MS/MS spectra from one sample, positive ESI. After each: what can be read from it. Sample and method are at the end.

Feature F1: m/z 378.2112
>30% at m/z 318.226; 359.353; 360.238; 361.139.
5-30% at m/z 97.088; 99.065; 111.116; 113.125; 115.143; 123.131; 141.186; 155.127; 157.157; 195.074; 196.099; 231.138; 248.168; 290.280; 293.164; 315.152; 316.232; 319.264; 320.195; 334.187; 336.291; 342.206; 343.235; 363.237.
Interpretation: Tentative composition C17H32NO8+. A better scan would help confirm this. Retention time: 25.0 min.

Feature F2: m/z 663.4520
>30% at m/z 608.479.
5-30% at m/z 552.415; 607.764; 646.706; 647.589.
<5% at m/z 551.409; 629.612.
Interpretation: The ion is C42H64O4P+. A better scan would help confirm this. Retention time: 25.0 min.

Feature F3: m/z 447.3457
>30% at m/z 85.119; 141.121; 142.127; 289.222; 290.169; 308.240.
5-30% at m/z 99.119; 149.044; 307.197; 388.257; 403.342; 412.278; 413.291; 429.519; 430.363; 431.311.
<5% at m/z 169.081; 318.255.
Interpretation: Tentative composition C28H47O4+. A better scan would help confirm this. Much of the strong signal is not assigned to this ion. Retention time: 25.2 min.

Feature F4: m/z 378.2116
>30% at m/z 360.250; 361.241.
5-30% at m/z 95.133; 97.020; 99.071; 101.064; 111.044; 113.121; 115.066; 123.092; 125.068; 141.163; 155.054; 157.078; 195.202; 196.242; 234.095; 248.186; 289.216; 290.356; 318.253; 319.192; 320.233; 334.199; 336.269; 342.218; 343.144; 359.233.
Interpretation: By mass alone: 141.163 C10H21+, 123.092 C7H11N2+, 111.044 C6H7O2+. Retention time: 25.3 min.

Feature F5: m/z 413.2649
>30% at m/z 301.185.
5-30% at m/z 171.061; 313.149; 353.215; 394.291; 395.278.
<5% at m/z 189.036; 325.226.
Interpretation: Tentative composition C24H38NaO4+. A better scan would help confirm this. Retention time: 25.4 min.

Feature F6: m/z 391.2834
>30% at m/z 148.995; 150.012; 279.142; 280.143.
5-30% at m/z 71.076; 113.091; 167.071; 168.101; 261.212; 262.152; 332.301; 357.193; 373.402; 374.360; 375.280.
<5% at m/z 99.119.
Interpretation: The ion is C24H39O4+. A better scan would help confirm this. Much of the strong signal is not assigned to this ion. Retention time: 25.7 min.

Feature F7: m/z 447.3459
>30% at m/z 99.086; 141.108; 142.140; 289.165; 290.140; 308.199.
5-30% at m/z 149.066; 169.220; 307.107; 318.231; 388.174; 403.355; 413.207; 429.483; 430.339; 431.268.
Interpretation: Tentative composition C28H47O4+. A better scan would help confirm this. Much of the strong signal is not assigned to this ion. Retention time: 25.8 min.

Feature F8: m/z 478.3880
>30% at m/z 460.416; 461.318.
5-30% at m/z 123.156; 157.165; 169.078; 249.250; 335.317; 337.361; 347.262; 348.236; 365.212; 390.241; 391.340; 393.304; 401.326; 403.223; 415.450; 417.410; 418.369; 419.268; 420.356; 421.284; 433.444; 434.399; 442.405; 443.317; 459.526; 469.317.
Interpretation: Tentative composition C29H52NO4+. Retention time: 26.4 min.

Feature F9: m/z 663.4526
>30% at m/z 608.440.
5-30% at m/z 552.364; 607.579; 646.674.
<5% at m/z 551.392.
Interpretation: Tentative composition C42H64O4P+. A better scan would help confirm this. Retention time: 26.4 min.

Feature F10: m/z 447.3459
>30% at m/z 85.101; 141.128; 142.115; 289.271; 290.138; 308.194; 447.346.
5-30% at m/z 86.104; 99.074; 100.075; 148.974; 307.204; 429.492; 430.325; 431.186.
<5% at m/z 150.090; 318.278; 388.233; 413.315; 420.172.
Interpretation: Tentative composition C28H47O4+. Retention time: 26.6 min.

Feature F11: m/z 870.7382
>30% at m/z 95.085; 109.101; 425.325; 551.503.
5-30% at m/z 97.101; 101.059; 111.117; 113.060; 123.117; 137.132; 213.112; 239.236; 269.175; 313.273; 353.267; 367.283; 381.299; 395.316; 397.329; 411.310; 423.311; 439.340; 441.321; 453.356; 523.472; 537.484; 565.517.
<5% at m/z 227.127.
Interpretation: Tentative composition C51H100NO9+. (p = 0.51). Retention time: 26.7 min.

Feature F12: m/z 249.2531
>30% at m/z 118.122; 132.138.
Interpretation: By mass alone: 132.138 C7H18NO+, 118.122 C6H16NO+. Retention time: 26.8 min.

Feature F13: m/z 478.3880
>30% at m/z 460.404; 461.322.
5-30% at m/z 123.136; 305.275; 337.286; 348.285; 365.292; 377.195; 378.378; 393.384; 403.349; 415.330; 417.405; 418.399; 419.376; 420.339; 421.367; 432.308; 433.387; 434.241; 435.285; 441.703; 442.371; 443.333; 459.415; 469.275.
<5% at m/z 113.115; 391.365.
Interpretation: Tentative composition C29H52NO4+. A better scan would help confirm this. Much of the strong signal is not assigned to this ion. Retention time: 27.0 min.

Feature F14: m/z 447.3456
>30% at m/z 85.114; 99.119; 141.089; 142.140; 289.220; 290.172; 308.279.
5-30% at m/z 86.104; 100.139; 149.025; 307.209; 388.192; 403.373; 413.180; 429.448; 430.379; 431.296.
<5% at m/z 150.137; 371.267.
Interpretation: Tentative composition C28H47O4+. Much of the strong signal is not assigned to this ion. Retention time: 27.1 min.

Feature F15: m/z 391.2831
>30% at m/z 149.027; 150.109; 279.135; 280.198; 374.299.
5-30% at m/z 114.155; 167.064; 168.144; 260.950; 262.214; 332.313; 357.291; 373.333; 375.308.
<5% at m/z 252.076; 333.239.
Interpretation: Tentative composition C24H39O4+. Much of the strong signal is not assigned to this ion. Retention time: 27.3 min.

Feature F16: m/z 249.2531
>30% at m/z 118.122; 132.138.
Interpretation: By mass alone: 132.138 C7H18NO+, 118.122 C6H16NO+. Retention time: 27.3 min.

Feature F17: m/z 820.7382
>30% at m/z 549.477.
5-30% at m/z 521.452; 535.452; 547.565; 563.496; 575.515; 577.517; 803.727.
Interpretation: The ion is C51H98NO6+. A better scan would help confirm this. Retention time: 27.4 min.

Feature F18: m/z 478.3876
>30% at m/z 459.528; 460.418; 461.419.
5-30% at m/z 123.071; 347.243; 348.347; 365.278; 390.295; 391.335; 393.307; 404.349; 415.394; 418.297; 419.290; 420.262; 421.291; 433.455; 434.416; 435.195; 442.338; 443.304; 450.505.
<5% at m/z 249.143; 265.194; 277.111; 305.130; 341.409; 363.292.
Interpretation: Tentative composition C29H52NO4+. A better scan would help confirm this. Much of the strong signal is not assigned to this ion. Retention time: 27.6 min.

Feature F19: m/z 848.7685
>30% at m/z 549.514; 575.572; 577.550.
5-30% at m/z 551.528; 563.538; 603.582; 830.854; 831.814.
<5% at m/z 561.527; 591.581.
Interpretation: The ion is C53H102NO6+. A better scan would help confirm this. Retention time: 27.8 min.

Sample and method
Mass spectrometer: LTQ Velos ETD
Method: LC-MS/MS lipidomics positive mode
Run type: blank
Data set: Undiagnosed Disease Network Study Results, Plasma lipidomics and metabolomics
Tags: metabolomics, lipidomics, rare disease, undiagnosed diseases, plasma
